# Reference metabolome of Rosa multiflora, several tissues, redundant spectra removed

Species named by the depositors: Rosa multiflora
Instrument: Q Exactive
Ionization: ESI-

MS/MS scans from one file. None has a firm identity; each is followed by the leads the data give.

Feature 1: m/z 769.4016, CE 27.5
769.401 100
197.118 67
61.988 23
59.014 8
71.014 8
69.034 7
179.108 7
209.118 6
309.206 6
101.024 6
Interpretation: Low-mass fragments fit 101.024 C4H5O3-, 71.014 C3H3O2-, 69.034 C4H5O-, 59.014 C2H3O2-.

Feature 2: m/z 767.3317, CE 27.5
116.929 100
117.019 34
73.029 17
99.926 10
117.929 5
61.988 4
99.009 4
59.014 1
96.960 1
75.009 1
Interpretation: Low-mass fragments fit 117.019 C4H5O4-, 73.029 C3H5O2-.

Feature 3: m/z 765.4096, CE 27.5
765.410 100 precursor
80.965 80 HO3S-
225.007 22 C6H9O7S-
94.981 19 CH3O3S-
79.957 15
164.986 13 C4H5O5S-
71.014 9 C3H3O2-
148.991 7 C4H5O4S-
78.986 6 CH3O2S-
152.986 5 C3H5O5S-
Interpretation: Best ion formula, uncertain: C37H65O14S-.

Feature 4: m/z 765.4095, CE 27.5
765.410 100 precursor
80.965 75 HO3S-
225.007 22 C6H9O7S-
94.981 17 CH3O3S-
79.957 14
164.986 13 C4H5O5S-
71.014 9 C3H3O2-
78.986 7 CH3O2S-
152.986 7 C3H5O5S-
148.991 6 C4H5O4S-
Interpretation: Best ion formula, uncertain: C37H65O14S-.

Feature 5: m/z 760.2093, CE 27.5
697.213 100
161.024 89 C9H5O3-
61.988 57
133.030 31 C8H5O2-
135.045 27 C8H7O2-
179.035 19 C9H7O4-
323.077 18 C15H15O8-
698.215 16
181.051 9 C9H9O4-
109.029 5 C6H5O2-
Interpretation: Best ion formula, uncertain: C35H38NO18-.

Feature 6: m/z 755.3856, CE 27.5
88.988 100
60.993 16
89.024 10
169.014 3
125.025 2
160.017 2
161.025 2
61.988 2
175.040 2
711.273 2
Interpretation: Formula candidates: C38H59O15- 0.80. If right, neutral C38H60O15, [M-H]-. Assuming C38H59O15-: assigned ions: 89.024 C3H5O3-, 88.988 C2HO4-, 60.993 CHO3-.

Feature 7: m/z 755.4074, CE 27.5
61.988 100
651.396 97 C32H59O13-
59.014 55 C2H3O2-
669.406 52 C32H61O14- (C3H2O3 lost)
71.014 35 C3H3O2-
88.988 34 C2HO4-
101.024 24 C4H5O3-
85.029 20 C4H5O2-
711.418 19 C34H63O15- (CO2 lost)
113.024 16 C5H5O3-
Interpretation: Ion formula C35H63O17-; adduct and structure open.

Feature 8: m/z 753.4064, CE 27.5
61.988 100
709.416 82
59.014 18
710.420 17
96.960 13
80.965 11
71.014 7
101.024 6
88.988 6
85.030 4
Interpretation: Best ion formula, uncertain: C39H61O14-. Much of the strong signal is not assigned to this ion.

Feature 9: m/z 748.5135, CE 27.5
712.536 100 C40H74NO9- (HCl lost)
89.025 25 C3H5O3-
532.474 24 C34H62NO3-
59.014 24 C2H3O2-
748.515 23 precursor
71.014 19 C3H3O2-
713.541 19
101.025 15 C4H5O3-
119.035 12 C4H7O4-
179.056 10 C6H11O6-
Interpretation: A weak lead: HexCer 34:2;O3, C40H75NO9, [M+Cl]-.

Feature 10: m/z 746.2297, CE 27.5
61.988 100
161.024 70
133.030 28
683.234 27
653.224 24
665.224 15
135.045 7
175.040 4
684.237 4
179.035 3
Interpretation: No annotation.

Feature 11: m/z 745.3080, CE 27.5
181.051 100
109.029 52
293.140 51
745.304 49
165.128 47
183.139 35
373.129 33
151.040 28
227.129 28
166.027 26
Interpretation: Formula candidates: C38H49O15- 0.84. Assuming C38H49O15-: fragment formulas: 373.129 C20H21O7-, 293.140 C16H21O5-, 227.129 C12H19O4-, 183.139 C11H19O2-, 181.051 C9H9O4-, 165.128 C11H17O-, 151.040 C8H7O3-, 109.029 C6H5O2-.

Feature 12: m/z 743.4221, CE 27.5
459.348 100 C29H47O4-
521.348 77 C30H49O7-
59.014 58 C2H3O2-
393.316 26 C28H41O-
89.024 24 C3H5O3-
503.338 23 C30H47O6-
71.014 20 C3H3O2-
425.306 19 C28H41O3-
179.056 16 C6H11O6-
101.024 15 C4H5O3-
Interpretation: Likely formula C36H60O12 ([M+CH3COO]-, ion C38H63O14-).

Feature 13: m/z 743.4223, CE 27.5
59.014 100 C2H3O2-
89.024 92 C3H5O3-
61.988 91
71.014 67 C3H3O2-
179.056 45 C6H11O6-
119.035 36 C4H7O4-
101.024 31 C4H5O3-
113.024 26 C5H5O3-
681.218 25
161.025 22 C9H5O3-
Interpretation: Best ion formula, uncertain: C38H63O14-.

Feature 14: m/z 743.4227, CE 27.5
521.348 100 C30H49O7-
459.348 57 C29H47O4-
59.014 50 C2H3O2-
89.024 23 C3H5O3-
503.338 19 C30H47O6-
522.351 16
71.014 16 C3H3O2-
393.316 15 C28H41O-
179.056 14 C6H11O6-
119.035 12 C4H7O4-
Interpretation: Likely formula C36H60O12 ([M+CH3COO]-, ion C38H63O14-).

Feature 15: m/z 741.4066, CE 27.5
457.332 100 C29H45O4-
59.014 31 C2H3O2-
519.333 28 C30H47O7-
71.050 20 C4H7O-
458.336 16
391.301 13 C28H39O-
501.321 8
423.290 7
489.321 7 C29H45O6-
405.279 5
Interpretation: [M+CH3COO]- of C36H58O12; probably CC1(C)CCC2(C(=O)OC3OC(CO)C(O)C(O)C3O)CCC3(C)C(=CCC4C5(C)CC(O)C(O)C(CO)(CO)C5CCC43C)C2C1O or a near isomer.
